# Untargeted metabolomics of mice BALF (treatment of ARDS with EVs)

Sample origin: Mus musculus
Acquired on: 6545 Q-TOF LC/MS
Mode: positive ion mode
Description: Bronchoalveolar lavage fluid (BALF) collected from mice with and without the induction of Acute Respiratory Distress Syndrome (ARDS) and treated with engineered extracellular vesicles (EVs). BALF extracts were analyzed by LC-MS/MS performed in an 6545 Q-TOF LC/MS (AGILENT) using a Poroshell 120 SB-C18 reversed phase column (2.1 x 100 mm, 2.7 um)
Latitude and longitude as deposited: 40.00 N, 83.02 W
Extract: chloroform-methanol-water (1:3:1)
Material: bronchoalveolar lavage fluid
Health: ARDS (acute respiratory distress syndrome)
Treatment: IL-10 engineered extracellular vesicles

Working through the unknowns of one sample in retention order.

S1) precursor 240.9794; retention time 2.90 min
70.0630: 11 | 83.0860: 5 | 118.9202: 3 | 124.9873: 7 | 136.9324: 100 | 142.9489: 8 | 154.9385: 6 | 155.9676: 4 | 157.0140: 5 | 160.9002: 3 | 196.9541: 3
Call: Reads as inorganic or metal-containing ion.

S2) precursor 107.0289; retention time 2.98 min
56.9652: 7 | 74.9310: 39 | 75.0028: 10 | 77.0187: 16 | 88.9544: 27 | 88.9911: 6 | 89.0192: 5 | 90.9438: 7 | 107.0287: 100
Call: Precursor loses H2O to 89.0192, CH2O to 77.0187, CH4O to 75.0028. No confident formula. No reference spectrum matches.

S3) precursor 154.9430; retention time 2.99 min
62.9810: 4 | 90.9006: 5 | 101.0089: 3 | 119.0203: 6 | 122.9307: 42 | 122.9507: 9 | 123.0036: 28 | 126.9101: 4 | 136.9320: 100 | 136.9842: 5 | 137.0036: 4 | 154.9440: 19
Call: Reads as inorganic or metal-containing ion.

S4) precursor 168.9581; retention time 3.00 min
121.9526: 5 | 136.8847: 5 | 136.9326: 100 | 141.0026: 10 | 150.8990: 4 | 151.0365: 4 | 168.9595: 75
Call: Reads as inorganic or metal-containing ion. A better scan would help confirm this.

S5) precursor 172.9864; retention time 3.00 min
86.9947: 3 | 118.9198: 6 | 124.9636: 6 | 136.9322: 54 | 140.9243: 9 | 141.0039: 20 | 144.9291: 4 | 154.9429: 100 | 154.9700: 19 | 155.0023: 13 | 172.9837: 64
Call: Reads as inorganic or metal-containing ion.

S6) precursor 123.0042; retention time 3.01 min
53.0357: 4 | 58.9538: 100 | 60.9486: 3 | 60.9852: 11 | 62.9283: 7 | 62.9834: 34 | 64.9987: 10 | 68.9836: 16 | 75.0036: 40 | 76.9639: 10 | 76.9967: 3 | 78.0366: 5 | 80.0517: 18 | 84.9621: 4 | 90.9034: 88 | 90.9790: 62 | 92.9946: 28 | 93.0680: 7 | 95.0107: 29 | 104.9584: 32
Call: Reads as inorganic or metal-containing ion. A better scan would help confirm this.

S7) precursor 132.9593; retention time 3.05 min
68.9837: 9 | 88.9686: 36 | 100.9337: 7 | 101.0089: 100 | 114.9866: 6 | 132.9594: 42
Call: Reads as inorganic or metal-containing ion. A better scan would help confirm this.

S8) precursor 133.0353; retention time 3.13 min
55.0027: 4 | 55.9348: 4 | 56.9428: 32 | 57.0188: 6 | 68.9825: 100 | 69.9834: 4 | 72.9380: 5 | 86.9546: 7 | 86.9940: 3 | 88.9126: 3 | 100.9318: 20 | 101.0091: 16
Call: Likely magnesium adduct ion: MgC3H9O4+.

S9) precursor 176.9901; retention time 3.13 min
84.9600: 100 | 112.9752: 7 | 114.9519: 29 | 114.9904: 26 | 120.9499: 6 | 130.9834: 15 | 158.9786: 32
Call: Reads as inorganic or metal-containing ion.

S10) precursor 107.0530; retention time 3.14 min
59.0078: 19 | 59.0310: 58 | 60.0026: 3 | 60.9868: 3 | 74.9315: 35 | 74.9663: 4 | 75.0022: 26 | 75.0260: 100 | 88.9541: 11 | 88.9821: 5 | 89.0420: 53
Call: Tentative composition C4H11OS+.
Assigned peaks: 89.0420 C4H9S+ (loss of H2O) | 75.0260 C3H7S+ (loss of CH4O)
Structure candidates for C4H10OS [M+H]+, most likely first: Methionol, CSCCCO, p=0.35 | none of these, p=0.65

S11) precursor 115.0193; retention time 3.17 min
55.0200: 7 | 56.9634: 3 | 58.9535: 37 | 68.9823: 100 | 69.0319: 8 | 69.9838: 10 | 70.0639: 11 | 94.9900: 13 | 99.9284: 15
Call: Reads as inorganic or metal-containing ion.

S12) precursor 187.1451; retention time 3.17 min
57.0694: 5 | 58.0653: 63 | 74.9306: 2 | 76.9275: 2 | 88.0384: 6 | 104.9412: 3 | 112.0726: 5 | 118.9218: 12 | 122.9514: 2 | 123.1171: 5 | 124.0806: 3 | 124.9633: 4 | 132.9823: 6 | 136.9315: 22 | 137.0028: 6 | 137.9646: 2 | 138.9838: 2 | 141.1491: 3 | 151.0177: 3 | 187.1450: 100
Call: Tentative composition C9H19N2O2+. This spectrum alone may not be enough to confirm it.
Assigned peaks: 187.1450 C9H19N2O2+ precursor | 58.0653 C3H8N+ (loss of C6H11NO2) | 57.0694 C4H9+ (loss of C5H10N2O2)
Structure candidates for C9H18N2O2 [M+H]+, most likely first: 2,2,6,6-tetramethyl-4-nitropiperidine, CC1(C)CC([N+](=O)[O-])CC(C)(C)N1, p=0.47 | (2,2,6,6-tetramethylpiperidin-4-yl) nitrite, CC1(C)CC(ON=O)CC(C)(C)N1, p=0.03 | none of these, p=0.50

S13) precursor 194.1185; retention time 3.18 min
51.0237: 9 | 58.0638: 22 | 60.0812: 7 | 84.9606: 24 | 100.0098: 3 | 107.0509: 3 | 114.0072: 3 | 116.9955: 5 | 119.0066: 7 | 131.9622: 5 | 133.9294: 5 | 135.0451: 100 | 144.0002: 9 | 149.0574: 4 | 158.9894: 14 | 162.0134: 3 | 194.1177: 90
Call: [M]+ of C11H16NO2; best candidate, uncertain: (4-carboxyphenyl)methyl-trimethylazanium, C[N+](C)(C)Cc1ccc(C(=O)O)cc1. A better scan would help confirm this.
Assigned peaks: 194.1177 C11H16NO2+ precursor | 135.0451 C8H7O2+ (loss of C3H9N) | 60.0812 C3H10N+ (loss of C8H6O2) | 51.0237 C4H3+ (loss of C7H13NO2)
Structure candidates for C11H16NO2 [M]+, most likely first: (4-carboxyphenyl)methyl-trimethylazanium, C[N+](C)(C)Cc1ccc(C(=O)O)cc1, p=0.53 | (3-carboxyphenyl)methyl-trimethylazanium, C[N+](C)(C)Cc1cccc(C(=O)O)c1, p=0.06 | none of these, p=0.41

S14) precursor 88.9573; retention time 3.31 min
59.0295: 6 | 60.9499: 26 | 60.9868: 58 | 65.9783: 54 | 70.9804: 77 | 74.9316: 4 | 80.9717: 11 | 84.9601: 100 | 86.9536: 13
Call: Reads as inorganic or metal-containing ion.

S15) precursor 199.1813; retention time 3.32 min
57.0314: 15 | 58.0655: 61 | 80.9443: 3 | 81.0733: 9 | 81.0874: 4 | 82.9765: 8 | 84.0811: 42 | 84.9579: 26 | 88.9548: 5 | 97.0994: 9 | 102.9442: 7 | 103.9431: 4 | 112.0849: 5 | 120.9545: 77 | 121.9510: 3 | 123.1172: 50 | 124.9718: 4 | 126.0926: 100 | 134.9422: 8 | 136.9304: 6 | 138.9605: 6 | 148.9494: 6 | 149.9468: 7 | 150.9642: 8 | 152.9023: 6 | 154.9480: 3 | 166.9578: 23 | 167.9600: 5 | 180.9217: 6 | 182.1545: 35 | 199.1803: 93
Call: [M+H]+ of C11H22N2O; best candidate, uncertain: N-(2,2,6,6-tetramethylpiperidin-4-yl)acetamide, CC(=O)NC1CC(C)(C)NC(C)(C)C1. Likely class: Piperidines.
Assigned peaks: 199.1803 C11H23N2O+ precursor | 182.1545 C11H20NO+ (loss of NH3) | 126.0926 C7H12NO+ (loss of C4H11N) | 123.1172 C9H15+ (loss of C2H8N2O) | 84.0811 C5H10N+ (loss of C6H13NO) | 58.0655 C3H8N+ (loss of C8H15NO)
Structure candidates for C11H22N2O [M+H]+, most likely first: N-(2,2,6,6-tetramethylpiperidin-4-yl)acetamide, CC(=O)NC1CC(C)(C)NC(C)(C)C1, p=0.54 | none of these, p=0.46

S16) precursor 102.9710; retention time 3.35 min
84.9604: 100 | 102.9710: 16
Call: Reads as inorganic or metal-containing ion.
